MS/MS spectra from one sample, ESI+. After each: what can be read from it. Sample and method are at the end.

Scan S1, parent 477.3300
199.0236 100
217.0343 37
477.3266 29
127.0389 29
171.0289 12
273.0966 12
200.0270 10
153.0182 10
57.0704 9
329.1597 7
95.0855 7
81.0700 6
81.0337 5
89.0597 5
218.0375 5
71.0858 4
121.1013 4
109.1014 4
Low-mass fragments fit 95.0855 C7H11+, 89.0597 C4H9O2+, 81.0700 C6H9+, 81.0337 C5H5O+, 57.0704 C4H9+. Eluted at 5.0 min.

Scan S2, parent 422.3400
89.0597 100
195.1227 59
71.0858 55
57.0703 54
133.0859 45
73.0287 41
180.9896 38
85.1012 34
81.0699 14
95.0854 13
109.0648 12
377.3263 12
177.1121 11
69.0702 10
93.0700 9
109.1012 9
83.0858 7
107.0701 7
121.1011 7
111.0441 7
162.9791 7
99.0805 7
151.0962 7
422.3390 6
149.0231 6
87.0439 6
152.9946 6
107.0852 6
Low-mass fragments fit 109.1012 C8H13+, 107.0852 C8H11+, 107.0701 C4H11O3+, 95.0854 C7H11+, 93.0700 C7H9+, 89.0597 C4H9O2+, 87.0439 C4H7O2+, 85.1012 C6H13+, 83.0858 C6H11+, 81.0699 C6H9+, 73.0287 C3H5O2+, 71.0858 C5H11+, 69.0702 C5H9+, 57.0703 C4H9+. Often a marker: 89.0597 (polyethylene glycol unit); isomers are possible. Eluted at 5.0 min.

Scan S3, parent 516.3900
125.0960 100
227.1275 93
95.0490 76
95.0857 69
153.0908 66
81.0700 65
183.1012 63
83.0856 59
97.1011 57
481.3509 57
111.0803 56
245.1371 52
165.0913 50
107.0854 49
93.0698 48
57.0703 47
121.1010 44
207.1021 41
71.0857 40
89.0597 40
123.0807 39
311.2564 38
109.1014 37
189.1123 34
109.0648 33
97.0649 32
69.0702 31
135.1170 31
Formula candidates: C28H54NO7+ (100% of fragment height). Assuming C28H54NO7+: peaks explained: 481.3509 C28H49O6+, 311.2564 C19H35O3+, 245.1371 C12H21O5+, 227.1275 C12H19O4+, 207.1021 C12H15O3+, 189.1123 C9H17O4+, 183.1012 C10H15O3+, 165.0913 C10H13O2+, 153.0908 C9H13O2+, 135.1170 C10H15+, 111.0803 C7H11O+, 109.1014 C8H13+, 109.0648 C7H9O+, 107.0854 C8H11+, 97.1011 C7H13+, 97.0649 C6H9O+, 95.0857 C7H11+, 95.0490 C6H7O+, 93.0698 C7H9+, 83.0856 C6H11+, 81.0700 C6H9+, 71.0857 C5H11+, 69.0702 C5H9+, 57.0703 C4H9+. Eluted at 5.0 min.

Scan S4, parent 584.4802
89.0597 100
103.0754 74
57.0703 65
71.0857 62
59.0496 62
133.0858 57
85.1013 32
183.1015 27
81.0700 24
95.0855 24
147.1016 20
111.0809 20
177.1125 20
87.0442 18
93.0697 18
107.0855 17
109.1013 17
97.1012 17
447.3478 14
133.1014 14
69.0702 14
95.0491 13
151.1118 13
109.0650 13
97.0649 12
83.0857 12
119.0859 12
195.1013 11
Low-mass fragments fit 119.0859 C9H11+, 111.0809 C7H11O+, 109.1013 C8H13+, 109.0650 C7H9O+, 107.0855 C8H11+, 97.1012 C7H13+, 95.0855 C7H11+, 93.0697 C7H9+, 89.0597 C4H9O2+, 87.0442 C4H7O2+, 85.1013 C6H13+, 83.0857 C6H11+, 81.0700 C6H9+, 71.0857 C5H11+, 69.0702 C5H9+, 59.0496 C3H7O+, 57.0703 C4H9+. Often a marker: 89.0597 (polyethylene glycol unit); isomers are possible. Eluted at 5.1 min.

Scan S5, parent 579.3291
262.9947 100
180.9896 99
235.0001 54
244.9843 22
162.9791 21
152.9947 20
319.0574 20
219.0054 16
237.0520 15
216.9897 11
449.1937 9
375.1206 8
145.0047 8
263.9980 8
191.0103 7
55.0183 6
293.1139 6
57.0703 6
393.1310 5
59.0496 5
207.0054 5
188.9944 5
Best ion formula, uncertain: C28H52O10P+. (p = 0.67). Eluted at 5.1 min.
Annotated peaks: 55.0183 C3H3O+ | 57.0703 C4H9+ | 59.0496 C3H7O+ | 145.0047 C5H6O3P+ | 152.9947 C3H6O5P+ | 162.9791 C4H4O5P+ | 180.9896 C4H6O6P+ | 188.9944 C6H6O5P+ | 191.0103 C6H8O5P+ | 207.0054 C6H8O6P+ | 216.9897 C7H6O6P+ | 219.0054 C7H8O6P+ | 235.0001 C7H8O7P+ | 237.0520 C8H14O6P+ | 244.9843 C8H6O7P+ | 262.9947 C8H8O8P+ | 293.1139 C12H22O6P+ | 393.1310 C16H26O9P+ | 449.1937 C20H34O9P+

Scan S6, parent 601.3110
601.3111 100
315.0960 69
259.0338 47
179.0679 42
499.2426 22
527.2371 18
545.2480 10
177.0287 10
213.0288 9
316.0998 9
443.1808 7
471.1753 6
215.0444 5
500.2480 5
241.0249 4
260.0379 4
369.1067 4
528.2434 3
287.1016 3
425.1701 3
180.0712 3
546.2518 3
Ion C28H51NaO10P+, likely [M+Na]+ of C28H51O10P; structure open. (p = 0.84). Eluted at 5.1 min.
Annotated peaks: 177.0287 C4H11NaO4P+ | 179.0679 C8H12NaO3+ | 213.0288 C7H11NaO4P+ | 215.0444 C7H13NaO4P+ | 259.0338 C8H13NaO6P+ | 287.1016 C11H21NaO5P+ | 315.0960 C12H21NaO6P+ | 369.1067 C15H23NaO7P+ | 425.1701 C19H31NaO7P+ | 443.1808 C19H33NaO8P+ | 471.1753 C20H33NaO9P+ | 527.2371 C24H41NaO9P+ (C4H10O lost) | 545.2480 C24H43NaO10P+ (C4H8 lost) | 601.3111 precursor

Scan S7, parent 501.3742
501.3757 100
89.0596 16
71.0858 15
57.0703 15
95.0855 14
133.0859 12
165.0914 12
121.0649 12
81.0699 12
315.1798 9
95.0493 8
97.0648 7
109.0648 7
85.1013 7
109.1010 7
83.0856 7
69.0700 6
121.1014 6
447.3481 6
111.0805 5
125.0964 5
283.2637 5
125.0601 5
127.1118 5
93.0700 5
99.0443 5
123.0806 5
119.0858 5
Best ion formula, uncertain: C26H54NaO7+. Another ion of the same compound would help confirm this. (p = 0.57). Eluted at 5.1 min.
Annotated peaks: 57.0703 C4H9+ | 69.0700 C5H9+ | 71.0858 C5H11+ | 81.0699 C6H9+ | 83.0856 C6H11+ | 85.1013 C6H13+ | 93.0700 C7H9+ | 95.0493 C6H7O+ | 95.0855 C7H11+ | 97.0648 C6H9O+ | 99.0443 C5H7O2+ | 109.0648 C7H9O+ | 109.1010 C8H13+ | 111.0805 C7H11O+ | 119.0858 C9H11+ | 121.0649 C8H9O+ | 125.0601 C7H9O2+ | 127.1118 C8H15O+ | 165.0914 C10H13O2+ | 283.2637 C18H35O2+ | 501.3757 precursor

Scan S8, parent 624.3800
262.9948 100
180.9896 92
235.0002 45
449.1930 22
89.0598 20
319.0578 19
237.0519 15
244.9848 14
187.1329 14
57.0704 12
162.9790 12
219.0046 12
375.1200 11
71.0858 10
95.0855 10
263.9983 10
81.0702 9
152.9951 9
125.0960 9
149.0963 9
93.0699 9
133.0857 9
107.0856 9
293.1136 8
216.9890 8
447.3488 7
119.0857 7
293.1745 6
Low-mass fragments fit 119.0857 C9H11+, 107.0856 C8H11+, 95.0855 C7H11+, 93.0699 C7H9+, 89.0598 C4H9O2+, 81.0702 C6H9+, 71.0858 C5H11+, 57.0704 C4H9+. Often a marker: 89.0598 (polyethylene glycol unit); isomers are possible. Eluted at 5.1 min.

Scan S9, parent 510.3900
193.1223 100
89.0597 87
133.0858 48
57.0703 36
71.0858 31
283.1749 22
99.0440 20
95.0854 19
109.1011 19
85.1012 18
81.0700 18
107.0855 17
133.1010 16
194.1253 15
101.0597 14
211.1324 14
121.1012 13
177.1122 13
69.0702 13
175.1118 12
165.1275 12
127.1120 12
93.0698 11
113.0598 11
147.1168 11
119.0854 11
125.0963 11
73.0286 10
Formula candidates: C26H57NO6P+ (91% of fragment height). Low-mass fragments fit 147.1168 C11H15+, 127.1120 C8H15O+, 119.0854 C9H11+, 109.1011 C8H13+, 107.0855 C8H11+, 95.0854 C7H11+, 93.0698 C7H9+, 89.0597 C4H9O2+, 85.1012 C6H13+, 81.0700 C6H9+, 73.0286 C3H5O2+, 71.0858 C5H11+, 69.0702 C5H9+, 57.0703 C4H9+. Often a marker: 89.0597 (polyethylene glycol unit); isomers are possible. Eluted at 5.1 min.

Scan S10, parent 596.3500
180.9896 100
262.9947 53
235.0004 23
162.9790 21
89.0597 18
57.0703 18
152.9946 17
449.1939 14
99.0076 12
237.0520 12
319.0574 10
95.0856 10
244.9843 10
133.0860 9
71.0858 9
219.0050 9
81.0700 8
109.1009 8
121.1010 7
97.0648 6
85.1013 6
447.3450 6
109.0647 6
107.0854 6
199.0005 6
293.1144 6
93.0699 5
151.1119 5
Low-mass fragments fit 109.1009 C8H13+, 107.0854 C8H11+, 99.0076 C4H3O3+, 95.0856 C7H11+, 93.0699 C7H9+, 89.0597 C4H9O2+, 85.1013 C6H13+, 81.0700 C6H9+, 71.0858 C5H11+, 57.0703 C4H9+. Often a marker: 89.0597 (polyethylene glycol unit); isomers are possible. Eluted at 5.1 min.

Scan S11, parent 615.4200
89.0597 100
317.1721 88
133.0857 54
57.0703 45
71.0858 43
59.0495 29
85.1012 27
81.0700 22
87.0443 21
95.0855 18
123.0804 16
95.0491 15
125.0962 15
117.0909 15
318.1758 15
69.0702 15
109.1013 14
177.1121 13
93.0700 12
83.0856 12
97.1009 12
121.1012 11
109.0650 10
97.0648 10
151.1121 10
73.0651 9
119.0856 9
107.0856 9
Ion C35H60NaO7+, likely [M+Na]+ of C35H60O7; structure open. This scan alone may not settle the call. (p = 0.76). Eluted at 5.1 min.
Annotated peaks: 57.0703 C4H9+ | 59.0495 C3H7O+ | 69.0702 C5H9+ | 71.0858 C5H11+ | 73.0651 C4H9O+ | 81.0700 C6H9+ | 83.0856 C6H11+ | 85.1012 C6H13+ | 87.0443 C4H7O2+ | 93.0700 C7H9+ | 95.0491 C6H7O+ | 95.0855 C7H11+ | 97.0648 C6H9O+ | 97.1009 C7H13+ | 107.0856 C8H11+ | 109.0650 C7H9O+ | 109.1013 C8H13+ | 117.0909 C6H13O2+ | 119.0856 C9H11+ | 151.1121 C10H15O+ | 317.1721 C17H26NaO4+

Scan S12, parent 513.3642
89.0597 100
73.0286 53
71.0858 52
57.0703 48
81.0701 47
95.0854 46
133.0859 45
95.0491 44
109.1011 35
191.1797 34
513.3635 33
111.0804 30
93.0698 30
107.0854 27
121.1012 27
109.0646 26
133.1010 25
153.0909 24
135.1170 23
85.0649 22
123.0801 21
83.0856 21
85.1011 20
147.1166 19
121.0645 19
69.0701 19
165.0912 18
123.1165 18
Formula candidates: C25H53O10+ (100% of fragment height). Low-mass fragments fit 147.1166 C11H15+, 135.1170 C10H15+, 123.1165 C9H15+, 109.1011 C8H13+, 107.0854 C8H11+, 95.0854 C7H11+, 93.0698 C7H9+, 89.0597 C4H9O2+, 85.1011 C6H13+, 83.0856 C6H11+, 81.0701 C6H9+, 73.0286 C3H5O2+, 71.0858 C5H11+, 69.0701 C5H9+, 57.0703 C4H9+. Often a marker: 89.0597 (polyethylene glycol unit); isomers are possible. Eluted at 5.1 min.

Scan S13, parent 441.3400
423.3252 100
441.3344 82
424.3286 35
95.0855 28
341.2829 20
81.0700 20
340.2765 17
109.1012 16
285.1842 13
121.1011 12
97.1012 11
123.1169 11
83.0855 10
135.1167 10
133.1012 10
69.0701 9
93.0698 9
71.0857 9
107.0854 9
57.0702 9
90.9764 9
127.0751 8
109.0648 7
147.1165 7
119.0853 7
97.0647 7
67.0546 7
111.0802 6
Low-mass fragments fit 147.1165 C11H15+, 135.1167 C10H15+, 123.1169 C9H15+, 119.0853 C9H11+, 109.1012 C8H13+, 107.0854 C8H11+, 97.1012 C7H13+, 95.0855 C7H11+, 93.0698 C7H9+, 83.0855 C6H11+, 81.0700 C6H9+, 71.0857 C5H11+, 69.0701 C5H9+, 67.0546 C5H7+, 57.0702 C4H9+. Eluted at 5.1 min.

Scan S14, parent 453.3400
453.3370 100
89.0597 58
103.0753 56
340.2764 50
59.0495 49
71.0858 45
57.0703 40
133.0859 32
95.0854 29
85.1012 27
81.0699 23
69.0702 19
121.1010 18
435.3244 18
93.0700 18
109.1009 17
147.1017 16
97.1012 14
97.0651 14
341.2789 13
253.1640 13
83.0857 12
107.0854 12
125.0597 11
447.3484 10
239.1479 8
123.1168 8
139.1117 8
Low-mass fragments fit 123.1168 C9H15+, 109.1009 C8H13+, 107.0854 C8H11+, 97.1012 C7H13+, 97.0651 C6H9O+, 95.0854 C7H11+, 93.0700 C7H9+, 89.0597 C4H9O2+, 85.1012 C6H13+, 83.0857 C6H11+, 81.0699 C6H9+, 71.0858 C5H11+, 69.0702 C5H9+, 59.0495 C3H7O+, 57.0703 C4H9+. Often a marker: 89.0597 (polyethylene glycol unit); isomers are possible. Eluted at 5.1 min.

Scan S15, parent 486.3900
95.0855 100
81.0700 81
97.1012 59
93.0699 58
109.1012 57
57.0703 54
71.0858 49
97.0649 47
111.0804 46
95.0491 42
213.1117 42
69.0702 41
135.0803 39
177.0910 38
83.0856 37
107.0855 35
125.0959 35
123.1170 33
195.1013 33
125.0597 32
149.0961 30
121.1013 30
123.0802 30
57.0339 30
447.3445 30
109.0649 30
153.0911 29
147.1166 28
Formula candidates: C26H52N3O5+ (100% of fragment height). Low-mass fragments fit 147.1166 C11H15+, 123.1170 C9H15+, 109.1012 C8H13+, 107.0855 C8H11+, 97.1012 C7H13+, 95.0855 C7H11+, 93.0699 C7H9+, 83.0856 C6H11+, 81.0700 C6H9+, 71.0858 C5H11+, 69.0702 C5H9+, 57.0703 C4H9+, 57.0339 C3H5O+. Eluted at 5.1 min.

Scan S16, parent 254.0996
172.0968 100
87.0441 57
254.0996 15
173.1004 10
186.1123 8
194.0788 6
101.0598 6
Tentatively 2-[acetyl(2-acetyloxyethyl)amino]ethyl acetate, CC(=O)OCCN(CCOC(C)=O)C(C)=O (C10H17NO5, [M+Na]+). (p = 0.64). Eluted at 5.1 min.
Annotated peaks: 87.0441 C4H7O2+ | 101.0598 C5H9O2+ | 172.0968 C8H14NO3+ (C2H3NaO2 lost) | 186.1123 C9H16NO3+ (CHNaO2 lost) | 194.0788 C8H13NNaO3+ (C2H4O2 lost) | 254.0996 precursor
Chance of each structure for C10H17NO5 [M+Na]+: 64% 2-[acetyl(2-acetyloxyethyl)amino]ethyl acetate, CC(=O)OCCN(CCOC(C)=O)C(C)=O | 36% other

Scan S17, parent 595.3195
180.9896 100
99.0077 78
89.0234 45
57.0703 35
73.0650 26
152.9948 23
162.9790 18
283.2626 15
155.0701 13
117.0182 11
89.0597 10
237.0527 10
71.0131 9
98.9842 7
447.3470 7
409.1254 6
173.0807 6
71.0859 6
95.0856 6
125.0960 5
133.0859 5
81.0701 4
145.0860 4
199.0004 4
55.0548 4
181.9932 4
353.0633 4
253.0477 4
Best ion formula, uncertain: C28H52O11P+. (p = 0.65). Eluted at 5.1 min.
Annotated peaks: 55.0548 C4H7+ | 57.0703 C4H9+ | 71.0131 C3H3O2+ | 71.0859 C5H11+ | 73.0650 C4H9O+ | 81.0701 C6H9+ | 89.0234 C3H5O3+ | 89.0597 C4H9O2+ | 95.0856 C7H11+ | 98.9842 H4O4P+ | 99.0077 C4H3O3+ | 117.0182 C4H5O4+ | 145.0860 C7H13O3+ | 152.9948 C3H6O5P+ | 155.0701 C8H11O3+ | 162.9790 C4H4O5P+ | 173.0807 C8H13O4+ | 180.9896 C4H6O6P+ | 199.0004 C4H8O7P+ | 237.0527 C8H14O6P+ | 253.0477 C8H14O7P+ | 283.2626 C18H35O2+ | 353.0633 C12H18O10P+ | 409.1254 C16H26O10P+

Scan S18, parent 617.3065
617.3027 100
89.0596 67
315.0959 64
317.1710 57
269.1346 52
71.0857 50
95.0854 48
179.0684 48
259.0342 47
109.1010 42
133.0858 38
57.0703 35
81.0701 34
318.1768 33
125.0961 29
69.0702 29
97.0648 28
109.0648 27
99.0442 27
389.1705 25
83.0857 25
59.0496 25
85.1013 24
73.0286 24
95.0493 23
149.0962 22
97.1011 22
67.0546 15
Low-mass fragments fit 109.1010 C8H13+, 99.0442 C5H7O2+, 97.1011 C7H13+, 95.0854 C7H11+, 89.0596 C4H9O2+, 85.1013 C6H13+, 83.0857 C6H11+, 81.0701 C6H9+, 73.0286 C3H5O2+, 71.0857 C5H11+, 69.0702 C5H9+, 67.0546 C5H7+, 59.0496 C3H7O+, 57.0703 C4H9+. Often a marker: 89.0596 (polyethylene glycol unit); isomers are possible. Eluted at 5.1 min.

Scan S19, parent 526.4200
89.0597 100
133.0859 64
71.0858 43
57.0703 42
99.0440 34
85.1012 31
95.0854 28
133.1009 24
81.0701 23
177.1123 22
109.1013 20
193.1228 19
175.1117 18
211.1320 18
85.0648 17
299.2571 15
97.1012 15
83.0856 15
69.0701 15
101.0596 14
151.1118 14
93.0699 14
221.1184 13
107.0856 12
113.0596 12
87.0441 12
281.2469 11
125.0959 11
Low-mass fragments fit 109.1013 C8H13+, 107.0856 C8H11+, 97.1012 C7H13+, 95.0854 C7H11+, 93.0699 C7H9+, 89.0597 C4H9O2+, 87.0441 C4H7O2+, 85.1012 C6H13+, 83.0856 C6H11+, 81.0701 C6H9+, 71.0858 C5H11+, 69.0701 C5H9+, 57.0703 C4H9+. Often a marker: 89.0597 (polyethylene glycol unit); isomers are possible. Eluted at 5.1 min.

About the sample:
Organism or sample type: Homo sapiens
Acquired on: Q Exactive
Material: oral cavity swab
Extract: ethanol-water (9:1)
Method: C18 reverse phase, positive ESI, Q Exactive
Time: day 1
Keywords: SEED, untargeted metabolomics, fecal
